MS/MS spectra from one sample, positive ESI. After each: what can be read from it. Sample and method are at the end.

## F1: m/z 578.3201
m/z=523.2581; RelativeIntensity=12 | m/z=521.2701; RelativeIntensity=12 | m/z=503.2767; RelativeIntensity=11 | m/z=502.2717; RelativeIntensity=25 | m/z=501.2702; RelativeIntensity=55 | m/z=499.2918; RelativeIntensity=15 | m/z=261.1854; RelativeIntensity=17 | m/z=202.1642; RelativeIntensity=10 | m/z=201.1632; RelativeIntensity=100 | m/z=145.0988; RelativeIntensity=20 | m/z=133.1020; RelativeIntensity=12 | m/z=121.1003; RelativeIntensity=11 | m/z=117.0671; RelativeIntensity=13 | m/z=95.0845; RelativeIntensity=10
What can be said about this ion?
Ion formula probably C27H48NO12+. Confidence 0.67. Retention 5.7 min.
Peaks:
523.2581 C23H41NO12+•
501.2702 C25H41O10+ (loss of C2H7NO2)
499.2918 C26H43O9+ (loss of CH5NO3)
261.1854 C17H25O2+
201.1632 C15H21+
121.1003 C9H13+
95.0845 C7H11+

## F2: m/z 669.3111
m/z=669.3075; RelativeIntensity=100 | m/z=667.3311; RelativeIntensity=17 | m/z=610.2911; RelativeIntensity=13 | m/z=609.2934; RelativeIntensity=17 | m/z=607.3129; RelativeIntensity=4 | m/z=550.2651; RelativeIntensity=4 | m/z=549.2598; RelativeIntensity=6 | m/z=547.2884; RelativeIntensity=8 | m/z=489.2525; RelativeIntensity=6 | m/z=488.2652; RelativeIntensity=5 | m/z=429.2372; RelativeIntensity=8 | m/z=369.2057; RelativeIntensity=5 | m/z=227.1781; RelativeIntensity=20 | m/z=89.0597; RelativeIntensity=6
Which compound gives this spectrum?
Ion formula probably C31H50NaO14+. Confidence 0.71. Retention 5.8 min.
Peaks:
669.3075 C31H50NaO14+ (precursor)
610.2911 C29H47NaO12+•
489.2525 C20H41O13+ (loss of C11H9NaO)
227.1781 C17H23+
89.0597 C4H9O2+

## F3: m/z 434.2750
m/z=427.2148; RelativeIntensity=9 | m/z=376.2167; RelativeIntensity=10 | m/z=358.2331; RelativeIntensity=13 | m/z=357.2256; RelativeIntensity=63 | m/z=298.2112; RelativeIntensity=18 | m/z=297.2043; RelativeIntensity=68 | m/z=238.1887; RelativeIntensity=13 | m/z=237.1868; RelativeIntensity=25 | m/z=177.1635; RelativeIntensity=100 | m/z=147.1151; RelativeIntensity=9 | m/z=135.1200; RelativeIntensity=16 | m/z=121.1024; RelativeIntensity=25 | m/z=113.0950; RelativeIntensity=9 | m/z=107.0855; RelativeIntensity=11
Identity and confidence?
C21H40NO8+; most likely C21H36O8 as [M+NH4]+. No structure assigned. A better scan would help confirm this. Confidence 0.74. Retention 5.8 min.
Peaks:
357.2256 C19H33O6+ (loss of C2H7NO2)
297.2043 C17H29O4+ (loss of C4H11NO4)
177.1635 C13H21+
113.0950 C7H13O+
107.0855 C8H11+

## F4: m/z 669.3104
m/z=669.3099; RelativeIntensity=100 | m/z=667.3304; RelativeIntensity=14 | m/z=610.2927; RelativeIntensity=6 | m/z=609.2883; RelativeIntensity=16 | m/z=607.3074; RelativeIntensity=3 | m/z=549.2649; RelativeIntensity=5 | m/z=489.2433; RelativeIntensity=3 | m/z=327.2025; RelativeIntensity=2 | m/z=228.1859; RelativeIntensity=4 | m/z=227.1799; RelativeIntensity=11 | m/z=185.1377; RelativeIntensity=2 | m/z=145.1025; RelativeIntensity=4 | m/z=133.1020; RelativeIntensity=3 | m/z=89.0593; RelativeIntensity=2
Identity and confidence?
Ion formula probably C31H50NaO14+. Confidence 0.71. Retention 5.8 min.
Peaks:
669.3099 C31H50NaO14+ (precursor)
607.3074 C30H48NaO11+ (loss of CH2O3)
489.2433 C25H38NaO8+ (loss of C6H12O6)
327.2025 C14H31O8+
227.1799 C17H23+
89.0593 C4H9O2+

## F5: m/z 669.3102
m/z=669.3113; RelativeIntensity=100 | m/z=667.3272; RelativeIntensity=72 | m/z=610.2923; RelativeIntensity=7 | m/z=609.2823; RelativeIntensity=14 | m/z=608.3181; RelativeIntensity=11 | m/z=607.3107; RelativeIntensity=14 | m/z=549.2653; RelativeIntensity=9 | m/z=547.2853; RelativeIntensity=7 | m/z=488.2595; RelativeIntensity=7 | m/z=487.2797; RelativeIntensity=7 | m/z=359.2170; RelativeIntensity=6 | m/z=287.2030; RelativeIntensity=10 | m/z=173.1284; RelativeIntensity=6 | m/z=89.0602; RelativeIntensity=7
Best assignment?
Ion formula probably C31H50NaO14+. A better scan would help confirm this. Retention 5.7 min.

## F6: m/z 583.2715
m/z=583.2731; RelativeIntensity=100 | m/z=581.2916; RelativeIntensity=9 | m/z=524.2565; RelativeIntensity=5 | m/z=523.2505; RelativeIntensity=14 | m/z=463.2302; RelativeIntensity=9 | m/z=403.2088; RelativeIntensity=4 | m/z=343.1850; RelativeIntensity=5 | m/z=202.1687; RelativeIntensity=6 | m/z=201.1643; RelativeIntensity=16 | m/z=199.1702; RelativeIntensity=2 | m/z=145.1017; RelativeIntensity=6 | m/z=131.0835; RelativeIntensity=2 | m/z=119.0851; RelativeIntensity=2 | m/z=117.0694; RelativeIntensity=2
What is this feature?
Ion formula probably C27H44NaO12+. A better scan would help confirm this. Confidence 0.85. Retention 5.7 min.
Peaks:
583.2731 C27H44NaO12+ (precursor)
523.2505 C25H40NaO10+ (loss of C2H4O2)
403.2088 C21H32NaO6+ (loss of C6H12O6)
201.1643 C15H21+
145.1017 C11H13+
119.0851 C9H11+
117.0694 C9H9+

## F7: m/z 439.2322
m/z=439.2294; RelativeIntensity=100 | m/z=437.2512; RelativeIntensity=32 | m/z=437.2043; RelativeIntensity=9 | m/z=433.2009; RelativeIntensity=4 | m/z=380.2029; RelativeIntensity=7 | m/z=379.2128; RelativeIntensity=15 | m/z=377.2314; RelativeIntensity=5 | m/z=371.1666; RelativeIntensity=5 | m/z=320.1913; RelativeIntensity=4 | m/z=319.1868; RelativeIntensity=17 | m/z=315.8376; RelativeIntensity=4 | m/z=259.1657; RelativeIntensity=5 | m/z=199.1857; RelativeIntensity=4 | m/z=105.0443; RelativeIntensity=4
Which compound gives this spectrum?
Ion formula probably C21H36NaO8+. A better scan would help confirm this. Retention 5.8 min.

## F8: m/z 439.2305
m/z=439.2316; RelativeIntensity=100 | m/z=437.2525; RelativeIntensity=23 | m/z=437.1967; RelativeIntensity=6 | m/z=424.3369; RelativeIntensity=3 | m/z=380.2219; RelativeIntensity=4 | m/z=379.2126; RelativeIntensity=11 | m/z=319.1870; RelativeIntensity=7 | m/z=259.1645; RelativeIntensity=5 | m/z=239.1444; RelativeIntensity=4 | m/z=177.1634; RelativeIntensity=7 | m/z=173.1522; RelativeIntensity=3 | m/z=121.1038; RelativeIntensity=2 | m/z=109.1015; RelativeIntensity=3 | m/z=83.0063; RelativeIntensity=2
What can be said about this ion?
Ion formula probably C21H36NaO8+. Retention 5.8 min.

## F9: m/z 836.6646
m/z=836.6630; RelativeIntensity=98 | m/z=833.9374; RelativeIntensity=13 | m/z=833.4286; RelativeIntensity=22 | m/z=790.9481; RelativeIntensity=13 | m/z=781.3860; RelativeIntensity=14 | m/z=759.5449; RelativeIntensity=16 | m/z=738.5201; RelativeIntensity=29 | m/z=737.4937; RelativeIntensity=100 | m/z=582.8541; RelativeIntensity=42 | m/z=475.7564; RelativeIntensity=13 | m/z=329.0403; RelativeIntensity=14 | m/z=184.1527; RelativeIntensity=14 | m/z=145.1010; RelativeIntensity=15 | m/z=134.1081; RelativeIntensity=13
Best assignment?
By mass alone: 145.1010 C11H13+. Retention 5.7 min.

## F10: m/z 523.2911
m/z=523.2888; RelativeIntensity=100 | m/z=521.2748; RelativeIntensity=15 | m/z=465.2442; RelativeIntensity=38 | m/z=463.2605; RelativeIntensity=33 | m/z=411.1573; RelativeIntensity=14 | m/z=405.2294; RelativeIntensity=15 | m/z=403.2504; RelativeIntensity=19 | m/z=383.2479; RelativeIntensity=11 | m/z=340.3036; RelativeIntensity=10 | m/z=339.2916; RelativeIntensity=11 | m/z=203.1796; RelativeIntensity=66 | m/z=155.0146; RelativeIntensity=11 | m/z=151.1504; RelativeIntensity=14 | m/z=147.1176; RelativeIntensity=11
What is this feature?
Ion formula probably C26H44NaO9+. A better scan would help confirm this. Retention 5.9 min.

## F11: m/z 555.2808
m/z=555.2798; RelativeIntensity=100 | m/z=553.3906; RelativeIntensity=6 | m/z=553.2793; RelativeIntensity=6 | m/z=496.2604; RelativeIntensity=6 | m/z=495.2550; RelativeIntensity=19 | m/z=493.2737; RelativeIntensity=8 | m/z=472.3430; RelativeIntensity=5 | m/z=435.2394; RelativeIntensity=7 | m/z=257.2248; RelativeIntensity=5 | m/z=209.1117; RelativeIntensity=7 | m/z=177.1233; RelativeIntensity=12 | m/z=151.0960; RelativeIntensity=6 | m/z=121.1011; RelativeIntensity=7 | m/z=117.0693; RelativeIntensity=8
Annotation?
By mass alone: 121.1011 C9H13+, 117.0693 C9H9+. Retention 5.9 min.

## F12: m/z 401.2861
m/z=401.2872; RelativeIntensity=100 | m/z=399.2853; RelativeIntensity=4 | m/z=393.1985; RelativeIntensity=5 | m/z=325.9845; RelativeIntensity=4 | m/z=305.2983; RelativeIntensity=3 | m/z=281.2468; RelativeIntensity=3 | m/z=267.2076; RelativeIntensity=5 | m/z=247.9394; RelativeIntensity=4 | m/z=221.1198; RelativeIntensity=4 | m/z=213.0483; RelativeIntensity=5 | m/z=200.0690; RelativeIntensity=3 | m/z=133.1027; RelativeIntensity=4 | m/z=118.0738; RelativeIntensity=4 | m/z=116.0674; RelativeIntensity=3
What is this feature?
Ion formula probably C20H42NaO6+. Another ion of the same compound would help confirm this. Retention 5.9 min.

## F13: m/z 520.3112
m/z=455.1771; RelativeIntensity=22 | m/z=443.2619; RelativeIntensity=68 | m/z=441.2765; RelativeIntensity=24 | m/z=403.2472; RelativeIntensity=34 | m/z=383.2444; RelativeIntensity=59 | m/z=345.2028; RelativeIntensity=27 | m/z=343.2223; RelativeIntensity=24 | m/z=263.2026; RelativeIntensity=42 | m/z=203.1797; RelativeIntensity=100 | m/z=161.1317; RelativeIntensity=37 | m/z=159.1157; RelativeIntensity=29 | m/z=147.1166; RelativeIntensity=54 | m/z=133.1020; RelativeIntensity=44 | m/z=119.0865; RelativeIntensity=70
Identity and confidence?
Ion formula probably C25H46NO10+. Retention 5.9 min.

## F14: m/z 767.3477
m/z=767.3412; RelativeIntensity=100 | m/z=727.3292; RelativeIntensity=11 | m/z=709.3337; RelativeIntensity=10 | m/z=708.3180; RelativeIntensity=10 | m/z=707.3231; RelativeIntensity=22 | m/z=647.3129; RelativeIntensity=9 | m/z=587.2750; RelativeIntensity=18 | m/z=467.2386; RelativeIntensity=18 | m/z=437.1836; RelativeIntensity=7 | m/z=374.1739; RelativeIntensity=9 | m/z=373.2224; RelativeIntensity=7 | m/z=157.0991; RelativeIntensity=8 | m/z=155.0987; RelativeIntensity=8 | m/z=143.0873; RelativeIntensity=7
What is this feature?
Ion formula probably C36H56NaO16+. A better scan would help confirm this. Retention 5.9 min.

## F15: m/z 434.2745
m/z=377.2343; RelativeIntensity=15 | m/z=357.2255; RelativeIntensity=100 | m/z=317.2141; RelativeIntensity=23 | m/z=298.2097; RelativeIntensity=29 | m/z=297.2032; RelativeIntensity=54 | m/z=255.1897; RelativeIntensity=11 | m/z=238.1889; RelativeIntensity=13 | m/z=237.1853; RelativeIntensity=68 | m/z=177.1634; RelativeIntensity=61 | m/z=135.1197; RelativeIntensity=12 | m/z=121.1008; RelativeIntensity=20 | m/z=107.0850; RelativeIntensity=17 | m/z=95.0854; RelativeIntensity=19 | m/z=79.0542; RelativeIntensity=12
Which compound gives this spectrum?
Ion formula C21H40NO8+; adduct and structure open. A better scan would help confirm this. Confidence 0.94. Retention 5.8 min.
Peaks:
357.2255 C19H33O6+ (loss of C2H7NO2)
237.1853 C15H25O2+ (loss of C6H15NO6)
177.1634 C13H21+
121.1008 C9H13+
107.0850 C8H11+
95.0854 C7H11+
79.0542 C6H7+

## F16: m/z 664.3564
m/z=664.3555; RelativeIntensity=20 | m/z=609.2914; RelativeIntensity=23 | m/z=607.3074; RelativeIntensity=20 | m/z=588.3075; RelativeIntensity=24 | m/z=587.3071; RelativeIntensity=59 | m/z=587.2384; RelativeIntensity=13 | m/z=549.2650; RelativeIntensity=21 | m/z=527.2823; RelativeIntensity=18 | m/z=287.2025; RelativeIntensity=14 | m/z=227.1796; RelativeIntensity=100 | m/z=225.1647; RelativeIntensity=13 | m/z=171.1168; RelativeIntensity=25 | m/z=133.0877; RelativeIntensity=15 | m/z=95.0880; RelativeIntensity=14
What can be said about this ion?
Ion formula probably C31H54NO14+. Another ion of the same compound would help confirm this. Confidence 0.66. Retention 5.9 min.
Peaks:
664.3555 C31H54NO14+ (precursor)
587.3071 C29H47O12+ (loss of C2H7NO2)
549.2650 C29H41O10+ (loss of C2H13NO4)
527.2823 C27H43O10+ (loss of C4H11NO4)
227.1796 C17H23+
225.1647 C17H21+
171.1168 C13H15+

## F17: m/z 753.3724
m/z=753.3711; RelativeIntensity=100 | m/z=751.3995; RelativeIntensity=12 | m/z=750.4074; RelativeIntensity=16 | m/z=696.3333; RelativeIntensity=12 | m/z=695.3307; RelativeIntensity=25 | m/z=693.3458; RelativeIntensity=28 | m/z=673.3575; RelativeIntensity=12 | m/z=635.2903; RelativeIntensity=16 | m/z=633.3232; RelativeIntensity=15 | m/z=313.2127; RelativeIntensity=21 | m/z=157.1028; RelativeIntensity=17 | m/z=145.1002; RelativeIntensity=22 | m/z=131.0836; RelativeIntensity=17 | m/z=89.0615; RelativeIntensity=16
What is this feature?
By mass alone: 145.1002 C11H13+. Retention 5.8 min.

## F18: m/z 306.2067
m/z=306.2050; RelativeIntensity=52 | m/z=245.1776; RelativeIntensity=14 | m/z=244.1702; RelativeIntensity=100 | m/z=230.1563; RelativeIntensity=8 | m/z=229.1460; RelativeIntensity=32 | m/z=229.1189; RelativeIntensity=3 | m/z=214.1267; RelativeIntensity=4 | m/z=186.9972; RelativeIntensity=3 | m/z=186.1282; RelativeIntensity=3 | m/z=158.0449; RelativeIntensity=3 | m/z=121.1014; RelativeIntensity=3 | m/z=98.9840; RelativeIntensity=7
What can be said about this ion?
C18H28NO3+; most likely C18H27NO3 as [M+H]+. No structure assigned. Confidence 0.79. Retention 5.7 min.
Peaks:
306.2050 C18H28NO3+ (precursor)
245.1776 C16H23NO+•
244.1702 C16H22NO+ (loss of C2H6O2)
229.1460 C15H19NO+•

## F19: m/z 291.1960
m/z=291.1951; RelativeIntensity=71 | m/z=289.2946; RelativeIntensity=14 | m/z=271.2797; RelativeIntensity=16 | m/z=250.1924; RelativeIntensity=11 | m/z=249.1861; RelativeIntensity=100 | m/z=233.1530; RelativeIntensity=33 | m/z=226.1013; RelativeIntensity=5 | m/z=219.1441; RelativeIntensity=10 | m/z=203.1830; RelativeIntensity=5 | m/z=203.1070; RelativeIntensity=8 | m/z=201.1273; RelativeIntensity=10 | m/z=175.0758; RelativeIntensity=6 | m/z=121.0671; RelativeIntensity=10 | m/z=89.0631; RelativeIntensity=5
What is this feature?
C18H27O3+; most likely C18H26O3 as [M+H]+. No structure assigned. Retention 5.8 min.

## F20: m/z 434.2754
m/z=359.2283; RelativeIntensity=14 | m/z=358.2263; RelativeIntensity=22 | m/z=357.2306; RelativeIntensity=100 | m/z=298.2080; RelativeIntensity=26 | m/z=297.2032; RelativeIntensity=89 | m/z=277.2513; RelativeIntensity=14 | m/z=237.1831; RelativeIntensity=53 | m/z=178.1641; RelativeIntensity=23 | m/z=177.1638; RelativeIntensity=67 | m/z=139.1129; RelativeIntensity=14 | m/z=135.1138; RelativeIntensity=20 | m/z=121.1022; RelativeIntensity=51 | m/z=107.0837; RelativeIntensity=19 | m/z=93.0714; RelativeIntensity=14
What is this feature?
Ion formula probably C21H40NO8+. A better scan would help confirm this. Retention 5.8 min.

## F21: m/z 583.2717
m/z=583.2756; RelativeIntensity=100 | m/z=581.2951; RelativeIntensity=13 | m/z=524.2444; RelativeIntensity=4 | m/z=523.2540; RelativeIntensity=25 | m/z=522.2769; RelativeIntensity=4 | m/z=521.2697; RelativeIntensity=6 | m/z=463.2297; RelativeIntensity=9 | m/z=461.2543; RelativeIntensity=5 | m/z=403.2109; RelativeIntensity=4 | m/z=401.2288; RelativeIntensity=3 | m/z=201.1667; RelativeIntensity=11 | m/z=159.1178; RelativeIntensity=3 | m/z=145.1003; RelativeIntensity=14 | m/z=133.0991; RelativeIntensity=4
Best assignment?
Ion formula probably C27H44NaO12+. Confidence 0.89. Retention 5.7 min.
Peaks:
583.2756 C27H44NaO12+ (precursor)
523.2540 C27H39O10+ (loss of H5NaO2)
522.2769 C26H43NaO9+•
521.2697 C26H42NaO9+ (loss of CH2O3)
461.2543 C26H37O7+ (loss of CH7NaO5)
401.2288 C22H34NaO5+ (loss of C5H10O7)
145.1003 C11H13+

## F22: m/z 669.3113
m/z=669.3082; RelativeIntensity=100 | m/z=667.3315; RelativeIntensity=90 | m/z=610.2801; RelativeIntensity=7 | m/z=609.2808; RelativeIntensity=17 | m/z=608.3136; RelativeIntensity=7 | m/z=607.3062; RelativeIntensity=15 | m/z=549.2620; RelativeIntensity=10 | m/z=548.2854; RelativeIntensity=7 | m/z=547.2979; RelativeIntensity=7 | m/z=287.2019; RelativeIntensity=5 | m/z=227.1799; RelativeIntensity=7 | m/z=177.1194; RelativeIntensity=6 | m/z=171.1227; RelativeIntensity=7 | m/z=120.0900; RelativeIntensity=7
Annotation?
Ion formula probably C31H50NaO14+. A better scan would help confirm this. Retention 5.7 min.

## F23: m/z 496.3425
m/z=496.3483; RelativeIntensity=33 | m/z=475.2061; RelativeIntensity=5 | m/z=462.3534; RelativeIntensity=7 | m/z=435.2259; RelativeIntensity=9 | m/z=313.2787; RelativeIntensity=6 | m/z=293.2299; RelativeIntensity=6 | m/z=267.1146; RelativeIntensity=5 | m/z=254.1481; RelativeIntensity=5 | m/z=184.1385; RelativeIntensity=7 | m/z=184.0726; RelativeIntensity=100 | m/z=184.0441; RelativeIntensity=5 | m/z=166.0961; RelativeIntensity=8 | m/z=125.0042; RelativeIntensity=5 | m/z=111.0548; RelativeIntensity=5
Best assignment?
Ion formula probably C24H51NO7P+. Class: Glycerophospholipids. Confidence 0.86. Retention 5.9 min.
Peaks:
267.1146 C14H20O3P+
184.0726 C5H15NO4P+

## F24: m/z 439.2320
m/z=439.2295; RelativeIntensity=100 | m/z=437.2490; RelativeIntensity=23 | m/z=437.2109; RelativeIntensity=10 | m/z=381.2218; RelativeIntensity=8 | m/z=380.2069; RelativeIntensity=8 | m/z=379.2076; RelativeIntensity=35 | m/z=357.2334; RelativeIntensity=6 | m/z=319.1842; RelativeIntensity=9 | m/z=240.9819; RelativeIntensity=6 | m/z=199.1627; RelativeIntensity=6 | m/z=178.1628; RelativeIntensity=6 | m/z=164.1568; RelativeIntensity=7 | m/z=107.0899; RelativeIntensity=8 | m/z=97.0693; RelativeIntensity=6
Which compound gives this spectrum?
Ion formula probably C21H36NaO8+. A better scan would help confirm this. Retention 5.7 min.

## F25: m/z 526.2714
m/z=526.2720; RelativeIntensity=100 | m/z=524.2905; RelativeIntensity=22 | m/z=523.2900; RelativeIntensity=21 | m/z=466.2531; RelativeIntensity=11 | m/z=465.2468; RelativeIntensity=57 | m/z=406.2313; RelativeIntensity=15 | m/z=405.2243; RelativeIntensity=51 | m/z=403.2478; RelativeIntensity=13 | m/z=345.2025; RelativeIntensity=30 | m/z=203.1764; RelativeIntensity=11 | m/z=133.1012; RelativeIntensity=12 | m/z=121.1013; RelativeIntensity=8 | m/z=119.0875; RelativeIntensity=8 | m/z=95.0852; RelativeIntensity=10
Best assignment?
By mass alone: 121.1013 C9H13+, 95.0852 C7H11+. Retention 5.9 min.

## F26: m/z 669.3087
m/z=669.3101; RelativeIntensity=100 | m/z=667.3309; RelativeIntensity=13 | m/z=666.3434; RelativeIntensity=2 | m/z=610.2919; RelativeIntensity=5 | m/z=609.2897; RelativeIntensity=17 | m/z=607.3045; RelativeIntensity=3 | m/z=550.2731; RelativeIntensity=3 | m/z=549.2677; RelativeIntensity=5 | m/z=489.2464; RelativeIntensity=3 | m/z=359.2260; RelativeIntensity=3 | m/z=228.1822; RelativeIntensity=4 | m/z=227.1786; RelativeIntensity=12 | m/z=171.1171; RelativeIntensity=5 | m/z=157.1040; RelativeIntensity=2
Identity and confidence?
Ion formula probably C31H50NaO14+. Confidence 0.71. Retention 5.8 min.
Peaks:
669.3101 C31H50NaO14+ (precursor)
607.3045 C30H48NaO11+ (loss of CH2O3)
489.2464 C25H38NaO8+ (loss of C6H12O6)
227.1786 C17H23+
171.1171 C13H15+

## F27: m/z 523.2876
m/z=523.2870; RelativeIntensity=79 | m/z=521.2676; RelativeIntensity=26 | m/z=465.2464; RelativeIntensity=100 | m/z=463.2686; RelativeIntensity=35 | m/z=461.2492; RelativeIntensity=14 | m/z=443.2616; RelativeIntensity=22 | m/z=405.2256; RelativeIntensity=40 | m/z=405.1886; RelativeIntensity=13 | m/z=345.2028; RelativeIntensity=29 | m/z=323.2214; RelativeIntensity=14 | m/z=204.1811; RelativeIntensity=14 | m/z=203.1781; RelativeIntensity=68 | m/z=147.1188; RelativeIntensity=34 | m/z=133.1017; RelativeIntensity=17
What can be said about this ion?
C26H44NaO9+; most likely C26H44O9 as [M+Na]+. No structure assigned. Confidence 0.82. Retention 5.9 min.
Peaks:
523.2870 C26H44NaO9+ (precursor)
461.2492 C24H38NaO7+ (loss of C2H6O2)
405.1886 C20H30NaO7+ (loss of C6H14O2)
345.2028 C19H30NaO4+ (loss of C7H14O5)
323.2214 C19H31O4+
203.1781 C15H23+

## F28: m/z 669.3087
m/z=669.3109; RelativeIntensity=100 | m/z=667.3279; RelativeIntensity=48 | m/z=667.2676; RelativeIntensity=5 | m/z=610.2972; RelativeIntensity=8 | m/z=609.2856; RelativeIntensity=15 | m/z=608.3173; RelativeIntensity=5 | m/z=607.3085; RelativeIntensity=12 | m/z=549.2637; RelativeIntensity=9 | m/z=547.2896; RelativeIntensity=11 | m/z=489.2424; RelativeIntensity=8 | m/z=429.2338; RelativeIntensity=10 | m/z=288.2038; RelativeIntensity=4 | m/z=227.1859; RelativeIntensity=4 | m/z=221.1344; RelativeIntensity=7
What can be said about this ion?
Ion formula probably C31H50NaO14+. Confidence 0.59. Retention 5.7 min.
Peaks:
669.3109 C31H50NaO14+ (precursor)
609.2856 C29H46NaO12+ (loss of C2H4O2)
608.3173 C30H49NaO11+•
607.3085 C30H48NaO11+ (loss of CH2O3)
549.2637 C27H42NaO10+ (loss of C4H8O4)
489.2424 C25H38NaO8+ (loss of C6H12O6)
429.2338 C18H37O11+

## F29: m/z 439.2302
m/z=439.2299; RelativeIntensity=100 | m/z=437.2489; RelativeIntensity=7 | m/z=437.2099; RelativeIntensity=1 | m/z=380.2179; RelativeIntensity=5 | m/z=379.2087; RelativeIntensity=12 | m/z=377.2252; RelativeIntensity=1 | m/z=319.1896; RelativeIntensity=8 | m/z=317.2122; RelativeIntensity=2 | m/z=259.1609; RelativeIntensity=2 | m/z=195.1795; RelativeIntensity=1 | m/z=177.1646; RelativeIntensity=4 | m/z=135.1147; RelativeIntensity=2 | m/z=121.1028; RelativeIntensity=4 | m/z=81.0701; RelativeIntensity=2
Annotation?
Ion formula probably C21H36NaO8+. A better scan would help confirm this. Confidence 0.80. Retention 5.8 min.
Peaks:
439.2299 C21H36NaO8+ (precursor)
379.2087 C19H32NaO6+ (loss of C2H4O2)
319.1896 C19H27O4+ (loss of C2H9NaO4)
317.2122 C20H29O3+ (loss of CH7NaO5)
81.0701 C6H9+

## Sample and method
Source: Homo sapiens
Acquired on: maXis impact HD
Study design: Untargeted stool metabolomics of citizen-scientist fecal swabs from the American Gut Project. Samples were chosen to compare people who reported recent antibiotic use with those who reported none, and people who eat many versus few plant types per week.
Material: stool (fecal swab)
Method: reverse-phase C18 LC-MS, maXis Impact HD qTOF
Extract: 90% ethanol-water
Project: American Gut Phase 1 - Metabolomics
Keywords: human, stool, fecal, metabolome
Accession: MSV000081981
